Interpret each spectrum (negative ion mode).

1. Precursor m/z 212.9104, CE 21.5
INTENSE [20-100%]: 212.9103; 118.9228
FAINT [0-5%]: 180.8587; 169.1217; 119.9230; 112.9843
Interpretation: Likely inorganic or metal-containing ion. (p = 0.80). Eluted at 333 s.

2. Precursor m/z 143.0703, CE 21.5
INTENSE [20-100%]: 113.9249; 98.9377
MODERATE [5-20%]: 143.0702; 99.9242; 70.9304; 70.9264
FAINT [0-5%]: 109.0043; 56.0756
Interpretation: Likely inorganic or metal-containing ion. (p = 0.80) The spectrum may be mixed. Eluted at 332 s.

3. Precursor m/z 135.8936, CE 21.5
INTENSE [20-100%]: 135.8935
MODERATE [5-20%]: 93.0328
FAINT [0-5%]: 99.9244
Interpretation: Likely inorganic or metal-containing ion. This scan alone may not settle the call. (p = 0.78). Eluted at 335 s.

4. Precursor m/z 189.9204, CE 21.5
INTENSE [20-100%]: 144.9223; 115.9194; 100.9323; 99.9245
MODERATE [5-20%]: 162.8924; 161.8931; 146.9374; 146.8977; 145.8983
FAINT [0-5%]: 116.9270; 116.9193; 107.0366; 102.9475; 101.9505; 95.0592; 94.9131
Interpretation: Likely inorganic or metal-containing ion. (p = 0.80). Eluted at 335 s.

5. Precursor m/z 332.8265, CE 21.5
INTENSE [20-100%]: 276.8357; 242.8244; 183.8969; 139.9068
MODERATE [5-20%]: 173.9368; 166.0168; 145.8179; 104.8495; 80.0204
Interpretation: Likely inorganic or metal-containing ion. (p = 0.80). Eluted at 329 s.

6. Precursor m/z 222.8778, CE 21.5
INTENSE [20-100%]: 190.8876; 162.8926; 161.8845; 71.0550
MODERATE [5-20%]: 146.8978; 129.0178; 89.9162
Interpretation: Likely inorganic or metal-containing ion. (p = 0.80). Eluted at 333 s.

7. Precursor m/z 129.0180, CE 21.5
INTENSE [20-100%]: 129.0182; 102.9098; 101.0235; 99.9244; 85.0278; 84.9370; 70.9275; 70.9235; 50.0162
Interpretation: Likely inorganic or metal-containing ion. This scan alone may not settle the call. (p = 0.78) The spectrum may be mixed. Eluted at 331 s.

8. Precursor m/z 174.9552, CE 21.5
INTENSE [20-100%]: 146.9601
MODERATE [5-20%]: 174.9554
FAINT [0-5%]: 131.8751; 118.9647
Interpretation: Likely inorganic or metal-containing ion. (p = 0.80). Eluted at 332 s.

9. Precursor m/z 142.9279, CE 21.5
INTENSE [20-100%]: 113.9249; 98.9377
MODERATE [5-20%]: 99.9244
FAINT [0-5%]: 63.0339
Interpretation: Likely inorganic or metal-containing ion. (p = 0.80). Eluted at 335 s.

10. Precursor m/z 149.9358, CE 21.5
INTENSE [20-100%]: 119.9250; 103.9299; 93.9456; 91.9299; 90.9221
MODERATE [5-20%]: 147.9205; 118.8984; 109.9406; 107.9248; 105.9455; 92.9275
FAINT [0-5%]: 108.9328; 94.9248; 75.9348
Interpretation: Likely inorganic or metal-containing ion. (p = 0.80). Eluted at 333 s.

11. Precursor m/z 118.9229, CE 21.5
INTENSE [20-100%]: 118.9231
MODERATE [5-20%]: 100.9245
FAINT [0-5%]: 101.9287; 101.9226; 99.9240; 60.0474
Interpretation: Likely inorganic or metal-containing ion. (p = 0.80). Eluted at 334 s.

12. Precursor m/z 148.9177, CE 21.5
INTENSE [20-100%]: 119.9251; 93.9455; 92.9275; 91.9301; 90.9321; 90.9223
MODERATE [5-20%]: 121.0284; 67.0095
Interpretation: Likely inorganic or metal-containing ion. This scan alone may not settle the call. (p = 0.78). Eluted at 330 s.

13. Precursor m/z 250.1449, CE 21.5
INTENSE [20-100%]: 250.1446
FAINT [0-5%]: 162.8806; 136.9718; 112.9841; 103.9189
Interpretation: Likely inorganic or metal-containing ion. This scan alone may not settle the call. (p = 0.78). Eluted at 334 s.

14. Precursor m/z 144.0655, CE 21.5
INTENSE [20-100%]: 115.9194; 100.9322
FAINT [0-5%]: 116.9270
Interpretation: Likely inorganic or metal-containing ion. (p = 0.80). Eluted at 334 s.

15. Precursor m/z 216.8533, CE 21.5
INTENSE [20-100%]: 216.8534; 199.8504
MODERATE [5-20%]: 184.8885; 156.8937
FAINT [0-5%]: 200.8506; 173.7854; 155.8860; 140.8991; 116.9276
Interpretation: Likely inorganic or metal-containing ion. (p = 0.80). Eluted at 332 s.

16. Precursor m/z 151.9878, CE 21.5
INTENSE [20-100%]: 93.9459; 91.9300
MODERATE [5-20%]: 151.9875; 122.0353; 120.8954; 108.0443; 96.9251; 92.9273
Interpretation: Likely inorganic or metal-containing ion. (p = 0.80). Eluted at 333 s.

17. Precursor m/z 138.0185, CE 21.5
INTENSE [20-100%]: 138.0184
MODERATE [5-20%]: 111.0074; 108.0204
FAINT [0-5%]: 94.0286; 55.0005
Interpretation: Likely inorganic or metal-containing ion. This scan alone may not settle the call. (p = 0.78). Eluted at 331 s.

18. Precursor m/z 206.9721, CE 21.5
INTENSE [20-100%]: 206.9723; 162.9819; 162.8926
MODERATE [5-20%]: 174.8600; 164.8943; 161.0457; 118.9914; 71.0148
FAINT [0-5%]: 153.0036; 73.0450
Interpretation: Likely inorganic or metal-containing ion. (p = 0.80) The spectrum may be mixed. Eluted at 329 s.

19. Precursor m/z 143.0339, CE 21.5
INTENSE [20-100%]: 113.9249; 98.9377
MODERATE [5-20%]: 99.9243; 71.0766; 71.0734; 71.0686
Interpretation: Likely inorganic or metal-containing ion. (p = 0.80) The spectrum may be mixed. Eluted at 333 s.

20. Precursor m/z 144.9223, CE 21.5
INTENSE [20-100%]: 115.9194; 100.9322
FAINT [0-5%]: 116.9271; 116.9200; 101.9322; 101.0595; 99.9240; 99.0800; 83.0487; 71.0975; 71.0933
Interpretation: Likely inorganic or metal-containing ion. (p = 0.80). Eluted at 333 s.

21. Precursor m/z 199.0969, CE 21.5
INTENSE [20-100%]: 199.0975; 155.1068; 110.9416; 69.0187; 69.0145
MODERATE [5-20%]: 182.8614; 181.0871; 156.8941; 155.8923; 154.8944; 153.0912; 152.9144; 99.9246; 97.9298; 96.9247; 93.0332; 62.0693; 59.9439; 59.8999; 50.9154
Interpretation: Neutral losses: CO2 to 155.1068. The spectrum may be mixed. Eluted at 331 s.

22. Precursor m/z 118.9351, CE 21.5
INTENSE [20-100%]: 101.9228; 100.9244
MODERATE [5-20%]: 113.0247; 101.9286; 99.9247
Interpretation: Likely inorganic or metal-containing ion. (p = 0.80) The spectrum may be mixed. Eluted at 334 s.

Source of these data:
Sample origin: Solanum lycopersicum
Instrument: Thermo Q Exactive Plus Orbitrap
Preparation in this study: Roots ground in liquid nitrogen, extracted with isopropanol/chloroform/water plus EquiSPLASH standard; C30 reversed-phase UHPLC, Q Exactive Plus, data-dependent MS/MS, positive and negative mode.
Sample: treatment: control (no waterlogging); extract: isopropanol/chloroform/methanol lipid extraction; material: roots; method: C30 reversed phase, negative mode; strain: Moneymaker
Title: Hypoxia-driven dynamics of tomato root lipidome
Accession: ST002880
